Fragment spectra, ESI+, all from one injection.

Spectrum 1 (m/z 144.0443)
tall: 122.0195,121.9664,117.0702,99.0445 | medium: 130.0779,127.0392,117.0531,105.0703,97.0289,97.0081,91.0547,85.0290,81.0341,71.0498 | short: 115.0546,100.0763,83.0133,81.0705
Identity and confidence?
The ion is C9H6NO+. Another ion of the same compound would help confirm this. Some main peaks are unassigned, so the spectrum may be mixed. Elutes at 549 s.

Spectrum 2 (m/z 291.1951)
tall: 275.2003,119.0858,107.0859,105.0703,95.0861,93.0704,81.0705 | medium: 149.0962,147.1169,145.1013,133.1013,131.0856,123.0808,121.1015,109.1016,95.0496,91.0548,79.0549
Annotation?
The ion is C18H27O3+. Confidence 1.00. Elutes at 551 s.
Fragment ions: 149.0962 = C10H13O+; 147.1169 = C11H15+; 145.1013 = C11H13+; 133.1013 = C10H13+; 131.0856 = C10H11+; 123.0808 = C8H11O+; 121.1015 = C9H13+; 119.0858 = C9H11+; 109.1016 = C8H13+; 107.0859 = C8H11+; 105.0703 = C8H9+; 95.0861 = C7H11+; 95.0496 = C6H7O+; 93.0704 = C7H9+; 91.0548 = C7H7+; 81.0705 = C6H9+; 79.0549 = C6H7+

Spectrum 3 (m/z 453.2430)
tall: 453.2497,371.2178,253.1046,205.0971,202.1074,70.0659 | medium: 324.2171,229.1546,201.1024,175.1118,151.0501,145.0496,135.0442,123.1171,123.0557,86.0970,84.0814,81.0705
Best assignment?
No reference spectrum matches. No confident formula. Small ions: 123.1171 C9H15+, 123.0557 C6H7N2O+, 86.0970 C5H12N+, 84.0814 C5H10N+, 81.0705 C6H9+. Elutes at 551 s.

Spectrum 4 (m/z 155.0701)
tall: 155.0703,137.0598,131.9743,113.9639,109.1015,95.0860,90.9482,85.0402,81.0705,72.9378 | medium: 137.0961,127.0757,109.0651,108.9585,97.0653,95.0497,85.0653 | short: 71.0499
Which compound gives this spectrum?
The ion is C8H11O3+. Some main peaks are unassigned, so the spectrum may be mixed. Elutes at 552 s.

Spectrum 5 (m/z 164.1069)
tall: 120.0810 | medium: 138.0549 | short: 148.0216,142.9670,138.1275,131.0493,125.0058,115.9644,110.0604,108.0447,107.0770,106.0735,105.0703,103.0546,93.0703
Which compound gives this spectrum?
Likely formula C10H13NO ([M+H]+, ion C10H14NO+). Confidence 0.78. Elutes at 554 s.
Fragment ions: 120.0810 = C8H10N+ loss of C2H4O; 108.0447 = C6H6NO+ loss of C4H8; 105.0703 = C8H9+ loss of C2H5NO; 103.0546 = C8H7+ loss of C2H7NO

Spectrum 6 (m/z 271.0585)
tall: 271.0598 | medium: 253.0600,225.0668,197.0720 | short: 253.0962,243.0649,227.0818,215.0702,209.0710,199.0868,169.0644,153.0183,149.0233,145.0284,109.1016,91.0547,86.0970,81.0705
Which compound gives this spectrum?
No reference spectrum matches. No confident formula. Losses from the precursor: CO to 243.0649. Small ions: 91.0547 C7H7+, 86.0970 C5H12N+, 81.0705 C6H9+. Elutes at 555 s.

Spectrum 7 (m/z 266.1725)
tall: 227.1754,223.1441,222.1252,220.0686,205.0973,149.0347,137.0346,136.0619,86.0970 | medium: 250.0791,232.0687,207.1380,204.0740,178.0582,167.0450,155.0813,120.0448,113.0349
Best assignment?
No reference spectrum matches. No confident formula. Small ions: 136.0619 C5H6N5+, 86.0970 C5H12N+. Elutes at 556 s.

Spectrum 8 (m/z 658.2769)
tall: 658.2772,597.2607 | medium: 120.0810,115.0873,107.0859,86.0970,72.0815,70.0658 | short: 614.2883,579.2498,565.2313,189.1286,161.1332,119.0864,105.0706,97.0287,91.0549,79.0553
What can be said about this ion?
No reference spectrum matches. No confident formula. Small ions: 161.1332 C12H17+, 120.0810 C8H10N+, 115.0873 C5H11N2O+, 107.0859 C8H11+, 105.0706 C8H9+, 97.0287 C5H5O2+, 86.0970 C5H12N+, 72.0815 C4H10N+, 70.0658 C4H8N+. Elutes at 557 s.

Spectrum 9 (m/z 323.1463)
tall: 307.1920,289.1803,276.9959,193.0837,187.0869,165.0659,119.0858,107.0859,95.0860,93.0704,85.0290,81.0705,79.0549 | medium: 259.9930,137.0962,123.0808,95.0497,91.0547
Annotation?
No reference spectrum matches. No confident formula. Small ions: 137.0962 C9H13O+, 123.0808 C8H11O+, 119.0858 C9H11+, 107.0859 C8H11+, 95.0860 C7H11+, 95.0497 C6H7O+, 93.0704 C7H9+, 91.0547 C7H7+, 85.0290 C4H5O2+, 81.0705 C6H9+, 79.0549 C6H7+. Elutes at 558 s.

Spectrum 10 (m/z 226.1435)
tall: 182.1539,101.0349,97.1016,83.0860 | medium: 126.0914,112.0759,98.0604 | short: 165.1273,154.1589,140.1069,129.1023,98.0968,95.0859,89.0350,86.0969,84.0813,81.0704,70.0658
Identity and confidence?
Likely formula C12H19NO3 ([M+H]+, ion C12H20NO3+). Confidence 0.83. Elutes at 559 s.
Fragment ions: 182.1539 = C11H20NO+ loss of CO2; 154.1589 = C10H20N+ loss of C2O3; 140.1069 = C8H14NO+ loss of C4H6O2; 126.0914 = C7H12NO+; 112.0759 = C6H10NO+; 98.0604 = C5H8NO+; 97.1016 = C7H13+; 95.0859 = C7H11+; 86.0969 = C5H12N+; 84.0813 = C5H10N+; 83.0860 = C6H11+; 81.0704 = C6H9+; 70.0658 = C4H8N+

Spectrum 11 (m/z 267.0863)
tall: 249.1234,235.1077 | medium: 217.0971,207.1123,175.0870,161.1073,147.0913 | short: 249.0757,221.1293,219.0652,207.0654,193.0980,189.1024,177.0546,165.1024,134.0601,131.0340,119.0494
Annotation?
The ion is C13H15O6+. A better scan would help confirm this. Some main peaks are unassigned, so the spectrum may be mixed. Elutes at 559 s.

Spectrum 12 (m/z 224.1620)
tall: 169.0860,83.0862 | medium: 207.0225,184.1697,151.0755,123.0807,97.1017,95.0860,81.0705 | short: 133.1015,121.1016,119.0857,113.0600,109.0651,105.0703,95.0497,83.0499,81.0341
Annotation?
The ion is C11H23NNaO2+. Another ion of the same compound would help confirm this. Some main peaks are unassigned, so the spectrum may be mixed. Elutes at 561 s.

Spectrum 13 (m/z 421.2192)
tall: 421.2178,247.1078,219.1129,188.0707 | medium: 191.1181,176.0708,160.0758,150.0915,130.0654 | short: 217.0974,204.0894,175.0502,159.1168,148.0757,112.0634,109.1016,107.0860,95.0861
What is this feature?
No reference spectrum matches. No confident formula. Small ions: 150.0915 C9H12NO+, 130.0654 C9H8N+, 95.0861 C7H11+. Elutes at 564 s.

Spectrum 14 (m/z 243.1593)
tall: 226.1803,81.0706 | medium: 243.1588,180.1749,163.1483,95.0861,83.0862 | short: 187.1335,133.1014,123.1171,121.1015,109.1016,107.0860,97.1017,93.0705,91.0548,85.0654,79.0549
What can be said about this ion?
Best ion formula, uncertain: C13H23O4+. A better scan would help confirm this. Some main peaks are unassigned, so the spectrum may be mixed. Elutes at 565 s.

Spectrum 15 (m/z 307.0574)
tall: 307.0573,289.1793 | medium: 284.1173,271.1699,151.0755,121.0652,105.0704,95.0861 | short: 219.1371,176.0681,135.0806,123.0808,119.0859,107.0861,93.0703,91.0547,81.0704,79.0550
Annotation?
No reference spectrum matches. No confident formula. Small ions: 135.0806 C9H11O+, 123.0808 C8H11O+, 121.0652 C8H9O+, 119.0859 C9H11+, 107.0861 C8H11+, 105.0704 C8H9+, 95.0861 C7H11+, 93.0703 C7H9+, 91.0547 C7H7+, 81.0704 C6H9+, 79.0550 C6H7+. Elutes at 573 s.

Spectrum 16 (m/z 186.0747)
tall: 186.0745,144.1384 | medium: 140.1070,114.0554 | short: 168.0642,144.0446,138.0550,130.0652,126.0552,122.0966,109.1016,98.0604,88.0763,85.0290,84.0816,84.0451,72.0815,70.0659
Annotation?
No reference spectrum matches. No confident formula. Losses from the precursor: H2O to 168.0642. Small ions: 138.0550 C7H8NO2+, 126.0552 C6H8NO2+, 114.0554 C5H8NO2+, 98.0604 C5H8NO+, 88.0763 C4H10NO+, 72.0815 C4H10N+. Elutes at 577 s.

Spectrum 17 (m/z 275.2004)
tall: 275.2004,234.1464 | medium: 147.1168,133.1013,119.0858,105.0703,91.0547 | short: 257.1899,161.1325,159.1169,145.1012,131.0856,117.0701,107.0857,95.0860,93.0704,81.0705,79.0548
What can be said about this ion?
The ion is C18H27O2+. Elutes at 577 s.

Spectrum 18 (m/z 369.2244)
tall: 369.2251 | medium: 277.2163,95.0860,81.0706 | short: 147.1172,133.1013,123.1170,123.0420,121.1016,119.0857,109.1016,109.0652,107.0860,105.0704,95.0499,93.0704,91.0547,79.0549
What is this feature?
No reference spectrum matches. No confident formula. Small ions: 147.1172 C11H15+, 133.1013 C10H13+, 123.1170 C9H15+, 121.1016 C9H13+, 119.0857 C9H11+, 109.1016 C8H13+, 109.0652 C7H9O+, 107.0860 C8H11+, 105.0704 C8H9+, 95.0860 C7H11+, 95.0499 C6H7O+, 93.0704 C7H9+, 91.0547 C7H7+, 81.0706 C6H9+, 79.0549 C6H7+. Elutes at 578 s.

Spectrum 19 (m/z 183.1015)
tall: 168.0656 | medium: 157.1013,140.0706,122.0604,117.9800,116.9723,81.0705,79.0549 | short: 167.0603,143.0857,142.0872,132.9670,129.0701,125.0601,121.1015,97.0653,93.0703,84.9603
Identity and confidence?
The ion is C10H15O3+. Some main peaks are unassigned, so the spectrum may be mixed. Elutes at 579 s.

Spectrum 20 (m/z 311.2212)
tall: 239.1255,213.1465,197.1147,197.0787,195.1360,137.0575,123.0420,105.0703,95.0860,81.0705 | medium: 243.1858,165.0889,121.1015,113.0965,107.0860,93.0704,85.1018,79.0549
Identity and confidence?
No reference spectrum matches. No confident formula. Small ions: 121.1015 C9H13+, 113.0965 C7H13O+, 107.0860 C8H11+, 105.0703 C8H9+, 95.0860 C7H11+, 93.0704 C7H9+, 85.1018 C6H13+, 81.0705 C6H9+, 79.0549 C6H7+. Elutes at 582 s.

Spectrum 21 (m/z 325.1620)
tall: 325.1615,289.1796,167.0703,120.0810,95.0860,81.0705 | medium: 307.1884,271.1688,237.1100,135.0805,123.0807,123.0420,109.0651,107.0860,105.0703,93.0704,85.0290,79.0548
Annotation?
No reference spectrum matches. No confident formula. Small ions: 135.0805 C9H11O+, 123.0807 C8H11O+, 120.0810 C8H10N+, 109.0651 C7H9O+, 107.0860 C8H11+, 105.0703 C8H9+, 95.0860 C7H11+, 93.0704 C7H9+, 85.0290 C4H5O2+, 81.0705 C6H9+, 79.0548 C6H7+. Elutes at 583 s.

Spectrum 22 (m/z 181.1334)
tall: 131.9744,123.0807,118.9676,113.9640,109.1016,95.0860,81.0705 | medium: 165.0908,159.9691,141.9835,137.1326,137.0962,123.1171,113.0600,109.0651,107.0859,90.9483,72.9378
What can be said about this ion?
Best ion formula, uncertain: C10H17N2O+. Another ion of the same compound would help confirm this. Some main peaks are unassigned, so the spectrum may be mixed. Elutes at 583 s.

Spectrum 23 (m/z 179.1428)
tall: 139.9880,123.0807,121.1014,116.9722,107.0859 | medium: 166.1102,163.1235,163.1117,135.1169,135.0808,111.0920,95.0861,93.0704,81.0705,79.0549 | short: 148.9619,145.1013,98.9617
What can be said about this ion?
The ion is C12H19O+. Confidence 1.00. Elutes at 586 s.
Fragment ions: 163.1117 = C11H15O+ loss of CH4; 145.1013 = C11H13+ loss of CH6O; 135.1169 = C10H15+ loss of C2H4O; 135.0808 = C9H11O+ loss of C3H8; 123.0807 = C8H11O+ loss of C4H8; 121.1014 = C9H13+ loss of C3H6O; 107.0859 = C8H11+ loss of C4H8O; 95.0861 = C7H11+ loss of C5H8O; 93.0704 = C7H9+ loss of C5H10O; 81.0705 = C6H9+ loss of C6H10O; 79.0549 = C6H7+

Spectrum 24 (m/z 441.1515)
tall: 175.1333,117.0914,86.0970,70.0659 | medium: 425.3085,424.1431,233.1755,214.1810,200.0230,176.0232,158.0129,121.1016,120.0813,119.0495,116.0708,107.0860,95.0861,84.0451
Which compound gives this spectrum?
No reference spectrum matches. No confident formula. Small ions: 121.1016 C9H13+, 120.0813 C8H10N+, 117.0914 C6H13O2+, 116.0708 C5H10NO2+, 107.0860 C8H11+, 95.0861 C7H11+, 86.0970 C5H12N+, 84.0451 C4H6NO+. Elutes at 587 s.

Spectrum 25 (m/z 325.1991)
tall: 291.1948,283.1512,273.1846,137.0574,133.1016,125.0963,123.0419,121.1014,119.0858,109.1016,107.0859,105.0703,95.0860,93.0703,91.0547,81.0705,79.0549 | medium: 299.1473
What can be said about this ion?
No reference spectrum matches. No confident formula. Small ions: 133.1016 C10H13+, 125.0963 C8H13O+, 121.1014 C9H13+, 119.0858 C9H11+, 109.1016 C8H13+, 107.0859 C8H11+, 105.0703 C8H9+, 95.0860 C7H11+, 93.0703 C7H9+, 91.0547 C7H7+, 81.0705 C6H9+, 79.0549 C6H7+. Elutes at 591 s.

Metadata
Study design: Streptomyces clavuligerus wild type and strains overexpressing frr, rpsL or rpsL variants (K88E, L90K, R94G) were grown on solid media and extracted with methanol or ethyl acetate. Untargeted LC-MS/MS and molecular networking were used to find specialized metabolites, including ones from silent gene clusters.
Run type: blank
Title: Streptomyces clavuligerus Lab
